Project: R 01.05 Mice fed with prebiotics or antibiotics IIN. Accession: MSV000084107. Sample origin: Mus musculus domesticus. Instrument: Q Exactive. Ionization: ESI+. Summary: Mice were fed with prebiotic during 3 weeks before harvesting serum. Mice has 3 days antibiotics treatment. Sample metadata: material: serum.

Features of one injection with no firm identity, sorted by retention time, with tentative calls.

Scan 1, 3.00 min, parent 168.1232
67.055 4 C5H7+
75.074 3
80.946 6
89.060 100 C4H9O2+ (loss of C2H9NO2)
94.066 6
105.964 14
116.967 34
128.019 4
133.086 7 C6H13O3+ (loss of H2O + NH3)
139.982 18
141.897 3
151.097 44 C6H15O4+ (loss of NH3)
Result: [M+NH4]+ of C6H14O4, probably Triethylene glycol, OCCOCCOCCO. Likely class: Organooxygen compounds. Confidence 0.81.
Chance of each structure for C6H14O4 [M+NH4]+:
  Triethylene glycol, OCCOCCOCCO (0.81)
  none of these (0.19)

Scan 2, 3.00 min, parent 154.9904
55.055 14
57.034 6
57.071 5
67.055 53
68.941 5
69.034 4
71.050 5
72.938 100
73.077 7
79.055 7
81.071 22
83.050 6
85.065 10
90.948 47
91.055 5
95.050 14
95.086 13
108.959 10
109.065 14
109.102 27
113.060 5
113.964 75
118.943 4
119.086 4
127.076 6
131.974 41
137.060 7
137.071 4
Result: Reads as iron adduct ion (FeC4H7N2O+). Confidence 0.95.

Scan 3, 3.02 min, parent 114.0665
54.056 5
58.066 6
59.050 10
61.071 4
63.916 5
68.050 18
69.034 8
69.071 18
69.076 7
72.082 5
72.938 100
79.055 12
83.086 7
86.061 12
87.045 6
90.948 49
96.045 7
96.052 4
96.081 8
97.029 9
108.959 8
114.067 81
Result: Ion formula probably C4H8N3O+.

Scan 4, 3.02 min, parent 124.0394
62.931 5
96.045 23 C5H6NO+ (loss of CO)
107.017 5
112.039 31
124.039 100 C6H6NO2+ (precursor)
Result: Ion formula probably C6H6NO2+. Confidence 0.68.

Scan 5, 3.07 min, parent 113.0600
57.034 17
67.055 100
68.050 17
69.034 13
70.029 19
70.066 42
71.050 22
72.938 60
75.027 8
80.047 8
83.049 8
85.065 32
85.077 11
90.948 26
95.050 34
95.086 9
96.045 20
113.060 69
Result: Neutral losses: H2O to 95.050, CO to 85.065, C2H2O to 71.050, CH2O2 to 67.055. Fragments with one fitting formula: 95.050 C6H7O+, 85.065 C5H9O+, 83.049 C5H7O+, 71.050 C4H7O+, 70.029 C3H4NO+, 69.034 C4H5O+, 68.050 C4H6N+, 67.055 C5H7+, 57.034 C3H5O+.

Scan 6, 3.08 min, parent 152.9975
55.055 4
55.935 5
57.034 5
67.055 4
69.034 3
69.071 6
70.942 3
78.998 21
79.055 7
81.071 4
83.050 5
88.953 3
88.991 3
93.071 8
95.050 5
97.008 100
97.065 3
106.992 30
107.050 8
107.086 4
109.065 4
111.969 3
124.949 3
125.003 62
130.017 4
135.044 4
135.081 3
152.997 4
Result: Reads as metal adduct ion. Confidence 0.77.

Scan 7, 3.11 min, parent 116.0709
55.055 3
70.029 2
70.066 100 C4H8N+ pyrrolinium (proline/pyrrolidine immonium)
71.050 3
74.061 2
74.938 5
75.027 3
88.076 10 C4H10NO+ (loss of CO)
93.037 8
99.044 3
104.977 2
108.123 2
116.071 22 C5H10NO2+ (precursor)
Result: [M+H]+ of C5H9NO2, probably Proline, O=C(O)C1CCCN1. Confidence 0.72.
Chance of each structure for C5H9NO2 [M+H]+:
  Proline, O=C(O)C1CCCN1 (0.72)
  none of these (0.28)

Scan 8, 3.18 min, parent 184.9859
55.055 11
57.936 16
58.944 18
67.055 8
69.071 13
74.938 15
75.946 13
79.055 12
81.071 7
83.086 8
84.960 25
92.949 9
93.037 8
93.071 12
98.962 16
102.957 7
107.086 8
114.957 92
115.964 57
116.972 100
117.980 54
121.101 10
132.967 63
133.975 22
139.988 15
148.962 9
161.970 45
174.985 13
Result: Reads as inorganic or metal-containing ion. Confidence 0.80.

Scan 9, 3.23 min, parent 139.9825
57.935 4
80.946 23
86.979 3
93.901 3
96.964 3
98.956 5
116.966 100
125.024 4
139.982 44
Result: Reads as inorganic or metal-containing ion. Confidence 0.80.

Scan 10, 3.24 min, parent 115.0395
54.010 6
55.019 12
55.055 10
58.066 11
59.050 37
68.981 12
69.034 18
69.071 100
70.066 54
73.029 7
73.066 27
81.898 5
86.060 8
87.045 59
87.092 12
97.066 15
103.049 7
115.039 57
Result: Neutral losses: CO to 87.045, CH2O2 to 69.034, C2H4O2 to 55.019. Fragments with one fitting formula: 87.045 C4H7O2+, 73.029 C3H5O2+, 69.034 C4H5O+, 59.050 C3H7O+, 55.055 C4H7+, 55.019 C3H3O+.

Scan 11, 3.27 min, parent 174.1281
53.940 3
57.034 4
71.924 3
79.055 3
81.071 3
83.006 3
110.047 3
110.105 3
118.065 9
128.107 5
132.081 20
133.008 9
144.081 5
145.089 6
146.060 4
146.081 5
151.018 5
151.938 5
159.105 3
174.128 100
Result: Ion formula C12H16N+; adduct and structure open. This scan alone may not settle the call.

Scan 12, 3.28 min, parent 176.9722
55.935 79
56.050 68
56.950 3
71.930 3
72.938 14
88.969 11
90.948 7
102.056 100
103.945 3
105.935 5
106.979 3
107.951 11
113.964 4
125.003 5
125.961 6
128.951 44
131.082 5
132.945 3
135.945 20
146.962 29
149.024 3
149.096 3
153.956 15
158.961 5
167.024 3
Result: Reads as inorganic or metal-containing ion. This scan alone may not settle the call. Confidence 0.75.

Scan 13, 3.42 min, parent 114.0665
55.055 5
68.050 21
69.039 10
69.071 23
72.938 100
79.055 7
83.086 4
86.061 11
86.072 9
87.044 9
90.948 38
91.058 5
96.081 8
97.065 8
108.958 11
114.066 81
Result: Ion formula probably C4H8N3O+.

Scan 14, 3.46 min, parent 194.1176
58.066 34 C3H8N+
70.966 6
74.900 6
82.934 7
89.060 8
107.050 13 C7H7O+ (loss of C4H9NO)
118.954 7
135.044 86 C8H7O2+ (loss of C3H9N)
141.970 8
170.974 15
171.027 11
194.117 100 C11H16NO2+ (precursor)
Result: [M]+ of C11H16NO2; best candidate, uncertain: (4-carboxyphenyl)methyl-trimethylazanium, C[N+](C)(C)Cc1ccc(C(=O)O)cc1. Confidence 0.54.
Chance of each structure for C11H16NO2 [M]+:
  (4-carboxyphenyl)methyl-trimethylazanium, C[N+](C)(C)Cc1ccc(C(=O)O)cc1 (0.54)
  (3-carboxyphenyl)methyl-trimethylazanium, C[N+](C)(C)Cc1cccc(C(=O)O)c1 (0.06)
  none of these (0.40)

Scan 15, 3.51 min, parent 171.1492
55.019 4
55.055 36 C4H7+
67.055 6 C5H7+
68.941 6
69.071 12 C5H9+
71.050 4
72.045 100 C3H6NO+ (loss of C6H13N)
79.055 7 C6H7+ (loss of C3H12N2O)
81.071 6 C6H9+ (loss of C3H10N2O)
83.086 24 C6H11+ (loss of C3H8N2O)
89.072 85 C3H9N2O+ (loss of C6H10)
89.941 5
93.038 5
93.070 5 C7H9+ (loss of C2H10N2O)
95.050 4
95.086 7 C7H11+ (loss of C2H8N2O)
97.008 14
97.065 8 C6H9O+ (loss of C3H10N2)
107.086 4
107.951 5
120.024 6
125.060 5
130.008 6
130.966 7
148.018 12
148.977 10
153.127 4
171.149 83 C9H19N2O+ (precursor)
Result: Likely formula C9H18N2O ([M+H]+, ion C9H19N2O+). Confidence 0.90.
Chance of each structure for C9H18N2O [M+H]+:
  3-Cyclohexyl-1,1-dimethylurea, CN(C)C(=O)NC1CCCCC1 (0.37)
  none of these (0.63)

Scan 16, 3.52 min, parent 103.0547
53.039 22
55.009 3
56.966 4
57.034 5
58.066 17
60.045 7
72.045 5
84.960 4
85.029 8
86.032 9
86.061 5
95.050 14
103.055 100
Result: Ion formula probably C8H7+.

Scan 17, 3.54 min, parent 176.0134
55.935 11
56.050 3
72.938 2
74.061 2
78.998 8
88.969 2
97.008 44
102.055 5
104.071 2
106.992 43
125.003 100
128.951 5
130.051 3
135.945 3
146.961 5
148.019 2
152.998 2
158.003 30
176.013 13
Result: Neutral losses: H2O to 158.003.

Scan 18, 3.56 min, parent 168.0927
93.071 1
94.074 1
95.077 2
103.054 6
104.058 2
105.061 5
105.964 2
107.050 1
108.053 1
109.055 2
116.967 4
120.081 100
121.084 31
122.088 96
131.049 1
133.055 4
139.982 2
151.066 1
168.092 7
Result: Neutral losses: CH2O2 to 122.088. Fragments with one fitting formula: 103.054 C8H7+.

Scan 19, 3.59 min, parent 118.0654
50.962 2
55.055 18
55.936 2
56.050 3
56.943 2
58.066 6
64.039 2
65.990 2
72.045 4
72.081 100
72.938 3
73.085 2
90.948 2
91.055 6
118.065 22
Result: Ion formula C8H8N+; adduct and structure open. Some main peaks are unassigned, so the spectrum may be mixed.
